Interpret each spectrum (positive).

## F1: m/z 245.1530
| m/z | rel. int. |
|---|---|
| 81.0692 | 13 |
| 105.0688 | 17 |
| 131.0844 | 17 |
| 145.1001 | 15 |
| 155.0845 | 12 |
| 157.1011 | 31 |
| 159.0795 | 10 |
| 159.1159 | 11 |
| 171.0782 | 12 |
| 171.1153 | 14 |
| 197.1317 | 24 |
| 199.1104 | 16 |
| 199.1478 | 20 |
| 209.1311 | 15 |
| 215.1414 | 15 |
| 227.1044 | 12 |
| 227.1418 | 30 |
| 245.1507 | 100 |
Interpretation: Precursor loses H2O to 227.1418, CH2O to 215.1414, CH2O2 to 199.1478, C2H6O to 199.1104. Formula candidates: C16H21O2+ (39% of fragment height). If C16H21O2+: assigned ions: 227.1418 C16H19O+, 209.1311 C16H17+, 199.1478 C15H19+, 199.1104 C14H15O+, 197.1317 C15H17+, 159.1159 C12H15+, 159.0795 C11H11O+, 157.1011 C12H13+, 155.0845 C12H11+, 145.1001 C11H13+, 131.0844 C10H11+, 105.0688 C8H9+, 81.0692 C6H9+. tR 688 s.

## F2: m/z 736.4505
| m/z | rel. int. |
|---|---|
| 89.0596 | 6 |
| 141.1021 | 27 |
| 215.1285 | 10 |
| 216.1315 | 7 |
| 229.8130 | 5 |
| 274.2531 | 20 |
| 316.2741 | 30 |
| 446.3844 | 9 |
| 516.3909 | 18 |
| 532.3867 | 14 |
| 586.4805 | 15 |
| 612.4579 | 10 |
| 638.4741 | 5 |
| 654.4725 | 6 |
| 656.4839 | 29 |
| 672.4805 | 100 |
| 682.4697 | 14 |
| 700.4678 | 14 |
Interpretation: Precursor loses HPO3 to 656.4839. Low-mass fragments fit 141.1021 C7H13N2O+, 89.0596 C4H9O2+. tR 697 s.

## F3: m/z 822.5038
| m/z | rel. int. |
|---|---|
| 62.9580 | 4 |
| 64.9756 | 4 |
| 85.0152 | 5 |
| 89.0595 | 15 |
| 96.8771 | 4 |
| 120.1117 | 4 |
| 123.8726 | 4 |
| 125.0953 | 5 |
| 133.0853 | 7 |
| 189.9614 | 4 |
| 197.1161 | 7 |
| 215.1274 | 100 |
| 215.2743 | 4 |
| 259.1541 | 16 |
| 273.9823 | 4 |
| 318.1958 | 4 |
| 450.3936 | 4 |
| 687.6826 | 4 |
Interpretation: C37H76NO18+; most likely C37H72O18 as [M+NH4]+. No structure assigned. tR 715 s.
Annotated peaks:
  89.0595 = C4H9O2+
  125.0953 = C8H13O+
  133.0853 = C6H13O3+
  189.9614 = C4NO8+
  197.1161 = C11H17O3+
  215.1274 = C11H19O4+
  259.1541 = C13H23O5+
  450.3936 = C28H52NO3+
Possible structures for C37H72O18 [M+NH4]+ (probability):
  O=C(O)CCCCCCCC(=O)OCCOCCOCCOCCOCCOCCOCCOCCOCCOCCOCCOCCOCCOCCO (in silico) 17%
  none of these 83%

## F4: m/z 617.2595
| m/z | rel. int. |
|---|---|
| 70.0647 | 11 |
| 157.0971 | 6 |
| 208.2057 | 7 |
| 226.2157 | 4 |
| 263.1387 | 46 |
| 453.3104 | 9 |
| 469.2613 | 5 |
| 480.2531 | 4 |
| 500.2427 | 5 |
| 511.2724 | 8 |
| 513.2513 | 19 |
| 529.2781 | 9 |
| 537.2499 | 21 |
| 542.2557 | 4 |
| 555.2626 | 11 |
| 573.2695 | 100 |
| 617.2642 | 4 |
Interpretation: C33H37N4O8+; most likely C33H36N4O8 as [M+H]+. No structure assigned. Class: Tetrapyrroles and derivatives. tR 716 s.
Annotated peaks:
  70.0647 = C4H8N+
  157.0971 = C7H13N2O2+
  208.2057 = C14H26N+
  263.1387 = C14H19N2O3+
  500.2427 = C31H34NO5+ loss of C2H3N3O3
  513.2513 = C32H35NO5+•
  529.2781 = C31H37N4O4+ loss of C2O4
  537.2499 = C32H33N4O4+ loss of CH4O4
  573.2695 = C32H37N4O6+ loss of CO2
  617.2642 = precursor

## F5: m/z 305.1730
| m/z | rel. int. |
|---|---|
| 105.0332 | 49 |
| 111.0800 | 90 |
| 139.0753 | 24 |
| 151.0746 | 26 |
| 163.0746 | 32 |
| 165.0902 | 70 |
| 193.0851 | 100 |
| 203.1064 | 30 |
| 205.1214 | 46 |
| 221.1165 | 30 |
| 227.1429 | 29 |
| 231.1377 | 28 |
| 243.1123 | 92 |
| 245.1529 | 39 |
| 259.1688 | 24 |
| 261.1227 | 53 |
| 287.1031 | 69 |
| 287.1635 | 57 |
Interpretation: Precursor loses C2H4O2 to 245.1529. Low-mass fragments fit 139.0753 C8H11O2+, 111.0800 C7H11O+. Formula candidates: C13H26ClN4O2+ (90% of fragment height). tR 728 s.

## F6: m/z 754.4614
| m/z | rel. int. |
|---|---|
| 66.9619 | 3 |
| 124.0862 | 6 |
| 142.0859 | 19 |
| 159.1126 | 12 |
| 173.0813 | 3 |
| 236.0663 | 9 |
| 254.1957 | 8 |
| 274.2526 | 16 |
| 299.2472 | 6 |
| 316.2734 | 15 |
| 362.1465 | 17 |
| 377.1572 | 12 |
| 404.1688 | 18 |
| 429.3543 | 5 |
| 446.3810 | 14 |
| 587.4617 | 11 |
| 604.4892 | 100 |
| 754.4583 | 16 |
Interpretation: Low-mass fragments fit 159.1126 C7H15N2O2+, 142.0859 C7H12NO2+, 124.0862 C6H10N3+. tR 736 s.

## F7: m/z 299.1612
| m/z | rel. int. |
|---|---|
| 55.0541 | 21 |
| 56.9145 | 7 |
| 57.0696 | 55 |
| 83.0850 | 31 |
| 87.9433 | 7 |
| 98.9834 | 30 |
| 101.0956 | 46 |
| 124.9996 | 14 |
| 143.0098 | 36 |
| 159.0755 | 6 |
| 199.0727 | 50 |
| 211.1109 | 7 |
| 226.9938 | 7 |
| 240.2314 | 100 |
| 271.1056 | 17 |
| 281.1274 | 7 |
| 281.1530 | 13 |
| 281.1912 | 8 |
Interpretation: Ion formula C12H28O6P+; adduct and structure open. Class: Organic phosphoric acids and derivatives. tR 746 s.
Annotated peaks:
  55.0541 = C4H7+
  57.0696 = C4H9+
  83.0850 = C6H11+
  98.9834 = H4O4P+
  101.0956 = C6H13O+ loss of C6H15O5P
  124.9996 = C2H6O4P+ loss of C10H22O2
  143.0098 = C2H8O5P+ loss of C10H20O
  199.0727 = C6H16O5P+ loss of C6H12O

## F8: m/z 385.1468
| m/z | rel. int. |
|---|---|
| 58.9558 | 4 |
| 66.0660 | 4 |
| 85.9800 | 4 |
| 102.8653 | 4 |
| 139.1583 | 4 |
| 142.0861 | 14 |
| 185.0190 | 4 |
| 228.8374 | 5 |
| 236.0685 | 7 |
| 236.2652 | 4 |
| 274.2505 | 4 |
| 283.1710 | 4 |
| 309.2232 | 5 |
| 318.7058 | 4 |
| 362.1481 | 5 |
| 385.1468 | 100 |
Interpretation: Best ion formula, uncertain: C16H26NaO9+. Another ion of the same compound would help confirm this. tR 753 s.

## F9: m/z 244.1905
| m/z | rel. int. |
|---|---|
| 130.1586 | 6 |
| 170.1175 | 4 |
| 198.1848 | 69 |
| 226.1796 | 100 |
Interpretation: Tentatively 5-(dibutylamino)-5-oxopentanoic acid, CCCCN(CCCC)C(=O)CCCC(=O)O (C13H25NO3, [M+H]+). Class: Fatty Acyls. tR 762 s.
Annotated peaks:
  130.1586 = C8H20N+ loss of C5H6O3
  170.1175 = C9H16NO2+ loss of C4H10O
  198.1848 = C12H24NO+ loss of CH2O2
  226.1796 = C13H24NO2+ loss of H2O
Possible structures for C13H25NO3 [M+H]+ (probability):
  5-(dibutylamino)-5-oxopentanoic acid, CCCCN(CCCC)C(=O)CCCC(=O)O 52%
  5-[bis(2-methylpropyl)amino]-5-oxopentanoic acid, CC(C)CN(CC(C)C)C(=O)CCCC(=O)O 5%
  none of these 43%

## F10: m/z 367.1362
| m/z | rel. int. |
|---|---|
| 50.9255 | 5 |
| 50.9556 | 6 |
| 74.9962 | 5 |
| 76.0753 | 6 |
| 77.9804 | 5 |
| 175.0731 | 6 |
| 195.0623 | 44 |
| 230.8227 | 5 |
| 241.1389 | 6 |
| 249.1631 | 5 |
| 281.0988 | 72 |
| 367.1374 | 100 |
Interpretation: Best ion formula, uncertain: C16H24NaO8+. tR 768 s.
Annotated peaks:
  175.0731 = C9H12NaO2+ loss of C7H12O6
  195.0623 = C8H12NaO4+ loss of C8H12O4
  281.0988 = C12H18NaO6+ loss of C4H6O2
  367.1374 = precursor

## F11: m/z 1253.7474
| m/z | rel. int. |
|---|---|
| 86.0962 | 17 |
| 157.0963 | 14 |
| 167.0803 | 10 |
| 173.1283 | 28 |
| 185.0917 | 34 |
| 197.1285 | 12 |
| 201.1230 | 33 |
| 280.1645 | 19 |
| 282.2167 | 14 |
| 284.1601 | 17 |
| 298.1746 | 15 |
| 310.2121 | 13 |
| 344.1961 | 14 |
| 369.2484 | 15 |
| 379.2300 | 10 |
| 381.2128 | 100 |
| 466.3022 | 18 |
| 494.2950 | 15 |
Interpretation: Low-mass fragments fit 173.1283 C8H17N2O2+, 86.0962 C5H12N+. Often a marker: 86.0962 (leucine or isoleucine immonium); isomers are possible. tR 784 s.

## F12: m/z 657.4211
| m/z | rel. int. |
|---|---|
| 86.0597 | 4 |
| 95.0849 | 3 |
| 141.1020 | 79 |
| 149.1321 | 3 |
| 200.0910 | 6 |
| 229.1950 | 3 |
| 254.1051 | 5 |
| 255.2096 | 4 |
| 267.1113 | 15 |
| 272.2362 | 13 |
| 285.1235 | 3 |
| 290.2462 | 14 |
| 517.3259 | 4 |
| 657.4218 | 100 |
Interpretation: Low-mass fragments fit 141.1020 C7H13N2O+, 86.0597 C4H8NO+. Formula candidates: C36H57N4O7+ (79% of fragment height). tR 789 s.

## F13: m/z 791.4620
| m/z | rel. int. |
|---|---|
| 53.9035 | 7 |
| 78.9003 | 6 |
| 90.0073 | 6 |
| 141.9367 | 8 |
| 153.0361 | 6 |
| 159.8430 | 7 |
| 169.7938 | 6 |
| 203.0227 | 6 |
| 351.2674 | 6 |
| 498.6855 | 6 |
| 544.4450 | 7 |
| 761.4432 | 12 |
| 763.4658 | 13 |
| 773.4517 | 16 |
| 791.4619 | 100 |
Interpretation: C36H64N8NaO10+; most likely C36H64N8O10 as [M+Na]+. No structure assigned. Class: Carboxylic acids and derivatives. Another ion of the same compound would help confirm this. tR 799 s.
Annotated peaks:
  351.2674 = C25H35O+
  763.4658 = C35H64N8NaO9+ loss of CO
  773.4517 = C36H62N8NaO9+ loss of H2O
  791.4619 = precursor

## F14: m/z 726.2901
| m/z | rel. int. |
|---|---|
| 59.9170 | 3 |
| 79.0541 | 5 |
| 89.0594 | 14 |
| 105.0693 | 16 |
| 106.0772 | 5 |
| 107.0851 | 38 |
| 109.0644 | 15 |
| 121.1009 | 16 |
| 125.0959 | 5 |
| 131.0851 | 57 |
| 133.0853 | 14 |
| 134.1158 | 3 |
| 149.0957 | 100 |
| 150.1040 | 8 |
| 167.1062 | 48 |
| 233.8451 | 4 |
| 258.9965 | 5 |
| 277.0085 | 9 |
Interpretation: Low-mass fragments fit 149.0957 C10H13O+, 133.0853 C6H13O3+, 131.0851 C10H11+, 121.1009 C9H13+, 109.0644 C7H9O+, 107.0851 C8H11+, 105.0693 C8H9+, 89.0594 C4H9O2+, 79.0541 C6H7+. tR 801 s.

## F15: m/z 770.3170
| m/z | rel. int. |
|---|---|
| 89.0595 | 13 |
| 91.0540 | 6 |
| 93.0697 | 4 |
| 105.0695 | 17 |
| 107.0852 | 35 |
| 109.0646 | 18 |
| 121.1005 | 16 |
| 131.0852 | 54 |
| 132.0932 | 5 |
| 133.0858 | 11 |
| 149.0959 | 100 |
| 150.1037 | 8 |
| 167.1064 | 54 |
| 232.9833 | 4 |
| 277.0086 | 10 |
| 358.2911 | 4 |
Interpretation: Low-mass fragments fit 167.1064 C10H15O2+, 149.0959 C10H13O+, 133.0858 C6H13O3+, 131.0852 C10H11+, 121.1005 C9H13+, 109.0646 C7H9O+, 107.0852 C8H11+, 105.0695 C8H9+, 91.0540 C7H7+, 89.0595 C4H9O2+. tR 809 s.

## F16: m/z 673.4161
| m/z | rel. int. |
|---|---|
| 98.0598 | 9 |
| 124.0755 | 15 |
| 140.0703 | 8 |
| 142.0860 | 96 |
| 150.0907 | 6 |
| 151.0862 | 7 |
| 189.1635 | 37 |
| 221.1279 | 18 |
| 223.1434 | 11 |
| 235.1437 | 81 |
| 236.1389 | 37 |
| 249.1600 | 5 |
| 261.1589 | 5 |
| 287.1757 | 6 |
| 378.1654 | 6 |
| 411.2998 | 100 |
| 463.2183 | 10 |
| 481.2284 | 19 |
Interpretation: Best ion formula, uncertain: C36H57N4O8+. tR 812 s.
Annotated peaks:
  98.0598 = C5H8NO+
  124.0755 = C7H10NO+
  140.0703 = C7H10NO2+
  142.0860 = C7H12NO2+
  150.0907 = C9H12NO+
  151.0862 = C8H11N2O+
  189.1635 = C14H21+
  221.1279 = C12H17N2O2+
  223.1434 = C12H19N2O2+
  235.1437 = C13H19N2O2+
  236.1389 = C12H18N3O2+
  249.1600 = C14H21N2O2+
  261.1589 = C15H21N2O2+
  287.1757 = C17H23N2O2+
  378.1654 = C18H24N3O6+
  411.2998 = C26H39N2O2+
  463.2183 = C22H31N4O7+
  481.2284 = C22H33N4O8+ loss of C14H24

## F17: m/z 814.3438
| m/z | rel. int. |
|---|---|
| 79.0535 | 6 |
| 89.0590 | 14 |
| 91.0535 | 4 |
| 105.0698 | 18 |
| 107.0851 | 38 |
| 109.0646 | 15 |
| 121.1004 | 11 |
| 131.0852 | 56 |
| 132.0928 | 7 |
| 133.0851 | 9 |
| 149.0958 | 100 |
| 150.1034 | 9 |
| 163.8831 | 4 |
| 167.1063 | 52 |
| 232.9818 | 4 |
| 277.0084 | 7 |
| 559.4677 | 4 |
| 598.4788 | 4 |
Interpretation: Low-mass fragments fit 149.0958 C10H13O+, 131.0852 C10H11+, 121.1004 C9H13+, 109.0646 C7H9O+, 107.0851 C8H11+, 105.0698 C8H9+, 89.0590 C4H9O2+, 79.0535 C6H7+. tR 818 s.

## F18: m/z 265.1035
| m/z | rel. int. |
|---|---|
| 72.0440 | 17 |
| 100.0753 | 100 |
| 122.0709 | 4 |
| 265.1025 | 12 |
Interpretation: Low-mass fragments fit 100.0753 C5H10NO+, 72.0440 C3H6NO+. Formula candidates: C10H21N2O2S2+ (58% of fragment height). tR 830 s.

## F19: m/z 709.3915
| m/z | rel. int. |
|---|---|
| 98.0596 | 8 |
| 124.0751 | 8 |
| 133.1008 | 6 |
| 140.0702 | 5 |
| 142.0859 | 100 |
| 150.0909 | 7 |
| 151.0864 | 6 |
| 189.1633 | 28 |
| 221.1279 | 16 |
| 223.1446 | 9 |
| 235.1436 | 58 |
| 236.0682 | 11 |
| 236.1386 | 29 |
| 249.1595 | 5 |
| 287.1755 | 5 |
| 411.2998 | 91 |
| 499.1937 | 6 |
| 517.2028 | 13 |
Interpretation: Low-mass fragments fit 151.0864 C8H11N2O+, 150.0909 C9H12NO+, 142.0859 C7H12NO2+, 140.0702 C7H10NO2+, 133.1008 C10H13+, 124.0751 C7H10NO+, 98.0596 C5H8NO+. tR 834 s.

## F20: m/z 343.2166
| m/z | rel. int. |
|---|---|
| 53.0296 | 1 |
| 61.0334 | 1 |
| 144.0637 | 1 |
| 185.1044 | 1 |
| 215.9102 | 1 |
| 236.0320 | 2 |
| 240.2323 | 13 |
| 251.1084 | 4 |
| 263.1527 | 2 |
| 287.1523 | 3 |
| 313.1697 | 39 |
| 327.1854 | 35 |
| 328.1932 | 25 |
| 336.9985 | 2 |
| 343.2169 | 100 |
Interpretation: C24H27N2+; most likely C24H26N2 as [M+H]+. No structure assigned. tR 857 s.
Annotated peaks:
  263.1527 = C18H19N2+ loss of C6H8
  313.1697 = C22H21N2+ loss of C2H6
  327.1854 = C23H23N2+ loss of CH4
  328.1932 = C23H24N2+•
  343.2169 = precursor
Possible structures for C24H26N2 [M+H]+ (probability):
  CC1=CC(C)(C)Nc2ccc(Cc3ccc4nc(C)cc(C)c4c3)cc21 25%
  none of these 75%

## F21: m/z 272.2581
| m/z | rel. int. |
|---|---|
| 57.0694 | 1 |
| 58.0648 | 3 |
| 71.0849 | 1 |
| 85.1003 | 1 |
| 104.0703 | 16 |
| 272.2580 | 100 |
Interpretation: [M+H]+ of C16H33NO2; probably 2-(Dodecyldimethylammonio)acetate, CCCCCCCCCCCC[N+](C)(C)CC(=O)[O-] or a near isomer. Class: Carboxylic acids and derivatives. tR 863 s.
Annotated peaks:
  57.0694 = C4H9+
  58.0648 = C3H8N+
  71.0849 = C5H11+
  85.1003 = C6H13+ loss of C10H21NO2
  104.0703 = C4H10NO2+ loss of C12H24
  272.2580 = precursor
Possible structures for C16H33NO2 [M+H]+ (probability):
  2-(Dodecyldimethylammonio)acetate, CCCCCCCCCCCC[N+](C)(C)CC(=O)[O-] 82%
  none of these 18%

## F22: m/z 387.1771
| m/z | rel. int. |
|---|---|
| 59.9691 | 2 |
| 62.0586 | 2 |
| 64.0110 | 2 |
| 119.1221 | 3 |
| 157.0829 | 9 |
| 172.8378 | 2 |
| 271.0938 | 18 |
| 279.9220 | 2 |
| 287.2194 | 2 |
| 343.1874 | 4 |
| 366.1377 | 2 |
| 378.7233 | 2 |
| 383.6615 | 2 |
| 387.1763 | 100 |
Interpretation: Best ion formula, uncertain: C20H28NaO6+. tR 883 s.
Annotated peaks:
  157.0829 = C6H14NaO3+
  271.0938 = C14H16NaO4+ loss of C6H12O2
  343.1874 = C19H28NaO4+ loss of CO2
  387.1763 = precursor

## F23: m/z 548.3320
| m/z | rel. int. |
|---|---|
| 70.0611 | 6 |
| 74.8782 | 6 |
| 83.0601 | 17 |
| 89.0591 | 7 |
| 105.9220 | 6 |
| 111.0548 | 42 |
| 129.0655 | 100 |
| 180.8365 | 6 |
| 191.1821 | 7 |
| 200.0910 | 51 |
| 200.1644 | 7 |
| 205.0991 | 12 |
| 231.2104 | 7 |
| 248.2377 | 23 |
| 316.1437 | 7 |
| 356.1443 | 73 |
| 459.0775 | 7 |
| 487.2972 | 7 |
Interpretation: Low-mass fragments fit 129.0655 C5H9N2O2+, 111.0548 C5H7N2O+, 89.0591 C4H9O2+, 83.0601 C4H7N2+. tR 884 s.

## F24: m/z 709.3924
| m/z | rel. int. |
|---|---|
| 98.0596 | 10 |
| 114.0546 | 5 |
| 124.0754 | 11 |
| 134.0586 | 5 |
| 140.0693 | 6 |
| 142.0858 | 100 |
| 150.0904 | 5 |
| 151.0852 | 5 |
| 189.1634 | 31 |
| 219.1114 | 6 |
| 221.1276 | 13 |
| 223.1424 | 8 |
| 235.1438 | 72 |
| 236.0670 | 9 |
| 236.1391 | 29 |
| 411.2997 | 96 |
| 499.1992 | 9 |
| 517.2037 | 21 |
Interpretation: Low-mass fragments fit 142.0858 C7H12NO2+, 124.0754 C7H10NO+, 98.0596 C5H8NO+. tR 890 s.

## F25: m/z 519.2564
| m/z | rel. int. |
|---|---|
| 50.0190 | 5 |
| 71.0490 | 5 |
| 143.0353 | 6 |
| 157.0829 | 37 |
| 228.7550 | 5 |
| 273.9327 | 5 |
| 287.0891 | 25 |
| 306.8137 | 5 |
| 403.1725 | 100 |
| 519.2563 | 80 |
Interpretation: Best ion formula, uncertain: C26H40NaO9+. tR 892 s.
Annotated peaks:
  71.0490 = C4H7O+
  157.0829 = C6H14NaO3+
  287.0891 = C14H16NaO5+
  403.1725 = C20H28NaO7+ loss of C6H12O2
  519.2563 = precursor

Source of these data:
Source given for the study: environmental samples
Instrument: Q Exactive
Preparation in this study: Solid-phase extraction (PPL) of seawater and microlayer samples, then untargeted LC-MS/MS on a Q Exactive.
Setting: seaspray mesocosm
Extract: solid-phase extraction (PPL)
Material: sea surface microlayer
Project: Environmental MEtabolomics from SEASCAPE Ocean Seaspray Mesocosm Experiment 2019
